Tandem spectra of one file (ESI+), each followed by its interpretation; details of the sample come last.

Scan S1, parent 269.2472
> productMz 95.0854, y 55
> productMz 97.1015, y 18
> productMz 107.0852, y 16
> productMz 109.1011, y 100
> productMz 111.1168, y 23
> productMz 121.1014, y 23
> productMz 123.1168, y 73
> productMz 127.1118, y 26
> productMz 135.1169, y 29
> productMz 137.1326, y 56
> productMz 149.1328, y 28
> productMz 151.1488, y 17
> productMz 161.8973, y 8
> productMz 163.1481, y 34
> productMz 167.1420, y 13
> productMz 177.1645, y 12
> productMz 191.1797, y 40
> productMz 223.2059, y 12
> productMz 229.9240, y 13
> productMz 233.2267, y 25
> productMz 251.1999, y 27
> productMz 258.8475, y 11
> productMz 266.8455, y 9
Small ions: 151.1488 C11H19+, 137.1326 C10H17+, 123.1168 C9H15+, 111.1168 C8H15+, 109.1011 C8H13+, 97.1015 C7H13+, 95.0854 C7H11+. RT 773 s.

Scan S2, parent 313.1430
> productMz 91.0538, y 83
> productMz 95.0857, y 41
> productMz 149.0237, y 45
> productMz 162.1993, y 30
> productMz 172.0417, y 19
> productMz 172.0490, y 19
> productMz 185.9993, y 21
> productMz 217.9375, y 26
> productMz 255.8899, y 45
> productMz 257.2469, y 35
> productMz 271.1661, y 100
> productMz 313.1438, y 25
Small ions: 95.0857 C7H11+, 91.0538 C7H7+. RT 739 s.

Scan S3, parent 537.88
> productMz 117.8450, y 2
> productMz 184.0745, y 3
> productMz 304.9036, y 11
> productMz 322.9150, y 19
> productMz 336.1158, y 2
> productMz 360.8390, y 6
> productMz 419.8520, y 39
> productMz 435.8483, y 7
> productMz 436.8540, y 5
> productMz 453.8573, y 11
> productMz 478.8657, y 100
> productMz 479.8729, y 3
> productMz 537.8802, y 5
Reads as inorganic or metal-containing ion. RT 816 s.

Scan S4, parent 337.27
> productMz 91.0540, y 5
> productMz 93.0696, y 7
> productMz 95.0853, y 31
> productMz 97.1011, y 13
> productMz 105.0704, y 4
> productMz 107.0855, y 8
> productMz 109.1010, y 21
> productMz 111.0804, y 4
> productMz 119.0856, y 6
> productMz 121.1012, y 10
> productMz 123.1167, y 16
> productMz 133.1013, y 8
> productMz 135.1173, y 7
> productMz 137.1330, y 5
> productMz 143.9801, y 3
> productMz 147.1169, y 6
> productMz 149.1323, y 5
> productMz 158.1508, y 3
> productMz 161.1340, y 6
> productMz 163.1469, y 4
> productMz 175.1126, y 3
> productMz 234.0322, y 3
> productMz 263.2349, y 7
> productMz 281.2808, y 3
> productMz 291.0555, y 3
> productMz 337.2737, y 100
Small ions: 133.1013 C10H13+, 123.1167 C9H15+, 121.1012 C9H13+, 109.1010 C8H13+, 107.0855 C8H11+, 97.1011 C7H13+, 95.0853 C7H11+, 93.0696 C7H9+. RT 777 s.

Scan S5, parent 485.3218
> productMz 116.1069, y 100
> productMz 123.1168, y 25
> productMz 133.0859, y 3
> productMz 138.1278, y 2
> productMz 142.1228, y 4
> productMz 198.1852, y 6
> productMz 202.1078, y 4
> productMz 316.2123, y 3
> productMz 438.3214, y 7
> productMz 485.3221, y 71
Small ions: 123.1168 C9H15+. RT 812 s.

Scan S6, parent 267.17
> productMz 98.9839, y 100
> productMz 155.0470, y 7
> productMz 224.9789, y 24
Unknown. RT 835 s.

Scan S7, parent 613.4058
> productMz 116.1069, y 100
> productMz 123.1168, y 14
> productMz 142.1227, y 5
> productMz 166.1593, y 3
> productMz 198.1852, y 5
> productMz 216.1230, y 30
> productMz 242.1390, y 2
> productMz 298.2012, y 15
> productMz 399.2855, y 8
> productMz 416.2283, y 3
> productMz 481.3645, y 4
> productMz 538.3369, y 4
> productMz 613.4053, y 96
Small ions: 123.1168 C9H15+. RT 861 s.

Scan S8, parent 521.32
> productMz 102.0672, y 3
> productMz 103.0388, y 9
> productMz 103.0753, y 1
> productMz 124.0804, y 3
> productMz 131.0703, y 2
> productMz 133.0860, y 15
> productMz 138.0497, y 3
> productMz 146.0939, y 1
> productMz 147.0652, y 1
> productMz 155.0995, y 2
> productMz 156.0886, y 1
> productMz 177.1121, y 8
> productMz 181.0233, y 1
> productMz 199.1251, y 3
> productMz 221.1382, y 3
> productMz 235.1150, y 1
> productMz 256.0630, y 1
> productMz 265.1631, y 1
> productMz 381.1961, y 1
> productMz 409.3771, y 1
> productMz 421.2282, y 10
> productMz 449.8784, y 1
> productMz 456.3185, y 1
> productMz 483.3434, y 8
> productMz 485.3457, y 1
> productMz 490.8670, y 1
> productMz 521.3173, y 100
Small ions: 133.0860 C6H13O3+, 103.0388 C4H7O3+. RT 815 s.

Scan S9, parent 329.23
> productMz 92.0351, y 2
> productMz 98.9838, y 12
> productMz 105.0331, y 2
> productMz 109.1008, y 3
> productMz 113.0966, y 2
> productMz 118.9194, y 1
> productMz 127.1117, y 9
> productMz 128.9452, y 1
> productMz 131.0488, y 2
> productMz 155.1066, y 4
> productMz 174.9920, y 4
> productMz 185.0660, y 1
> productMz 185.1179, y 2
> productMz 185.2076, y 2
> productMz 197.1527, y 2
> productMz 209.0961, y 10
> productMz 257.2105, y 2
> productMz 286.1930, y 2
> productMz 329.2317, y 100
Small ions: 113.0966 C7H13O+, 109.1008 C8H13+. RT 746 s.

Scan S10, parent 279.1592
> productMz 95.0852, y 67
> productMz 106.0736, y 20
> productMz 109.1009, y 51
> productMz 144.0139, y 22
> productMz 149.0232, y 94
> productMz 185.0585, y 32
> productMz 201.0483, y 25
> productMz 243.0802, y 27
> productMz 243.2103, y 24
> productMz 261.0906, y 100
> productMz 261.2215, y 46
Small ions: 109.1009 C8H13+, 95.0852 C7H11+. RT 742 s.

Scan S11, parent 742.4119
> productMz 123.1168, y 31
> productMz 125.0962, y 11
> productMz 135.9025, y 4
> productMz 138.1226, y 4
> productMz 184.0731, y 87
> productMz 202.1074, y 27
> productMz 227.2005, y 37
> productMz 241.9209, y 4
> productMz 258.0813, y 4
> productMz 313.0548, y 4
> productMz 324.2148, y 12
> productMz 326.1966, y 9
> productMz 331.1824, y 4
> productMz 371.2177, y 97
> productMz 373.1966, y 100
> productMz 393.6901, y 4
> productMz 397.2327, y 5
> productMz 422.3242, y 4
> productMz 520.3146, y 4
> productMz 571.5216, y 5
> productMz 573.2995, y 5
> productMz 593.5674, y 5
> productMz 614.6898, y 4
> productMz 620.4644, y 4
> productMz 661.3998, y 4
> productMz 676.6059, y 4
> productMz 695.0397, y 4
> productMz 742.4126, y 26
Small ions: 125.0962 C8H13O+, 123.1168 C9H15+. RT 855 s.

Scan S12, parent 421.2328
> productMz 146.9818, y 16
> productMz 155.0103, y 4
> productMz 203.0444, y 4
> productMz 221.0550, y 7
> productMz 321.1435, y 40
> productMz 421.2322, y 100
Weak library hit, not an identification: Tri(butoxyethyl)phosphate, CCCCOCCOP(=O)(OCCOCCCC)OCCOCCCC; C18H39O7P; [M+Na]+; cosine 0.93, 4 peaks. RT 830 s.

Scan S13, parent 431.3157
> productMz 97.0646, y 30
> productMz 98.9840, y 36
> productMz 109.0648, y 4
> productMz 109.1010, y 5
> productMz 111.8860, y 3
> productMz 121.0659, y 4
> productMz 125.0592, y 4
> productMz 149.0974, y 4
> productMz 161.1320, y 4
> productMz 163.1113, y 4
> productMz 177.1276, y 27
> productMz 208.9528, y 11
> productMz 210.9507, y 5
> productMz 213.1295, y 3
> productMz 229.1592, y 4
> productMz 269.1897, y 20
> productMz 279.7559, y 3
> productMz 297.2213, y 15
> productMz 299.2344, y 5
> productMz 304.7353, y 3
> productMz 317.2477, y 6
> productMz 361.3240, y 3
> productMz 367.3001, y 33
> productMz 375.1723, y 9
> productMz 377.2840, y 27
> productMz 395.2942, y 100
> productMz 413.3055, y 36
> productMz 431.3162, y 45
Unknown. RT 751 s.

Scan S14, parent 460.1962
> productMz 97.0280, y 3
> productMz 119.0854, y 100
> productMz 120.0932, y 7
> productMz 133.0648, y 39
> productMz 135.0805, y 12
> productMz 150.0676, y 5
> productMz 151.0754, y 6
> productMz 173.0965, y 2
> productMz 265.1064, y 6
Small ions: 135.0805 C9H11O+, 119.0854 C9H11+. RT 757 s.

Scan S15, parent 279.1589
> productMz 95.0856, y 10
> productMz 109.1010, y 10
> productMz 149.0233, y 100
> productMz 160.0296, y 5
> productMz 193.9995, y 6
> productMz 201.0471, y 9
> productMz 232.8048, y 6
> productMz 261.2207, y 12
Small ions: 109.1010 C8H13+, 95.0856 C7H11+. RT 802 s.

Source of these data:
Organism or sample type: Papio anubis
Mass spectrometer: LTQ Orbitrap Velos (Thermo Scientific)
Run details: material: fetal cardiac tissue
Dataset: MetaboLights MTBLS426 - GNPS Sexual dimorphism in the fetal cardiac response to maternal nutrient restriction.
Keywords: Papio anubis
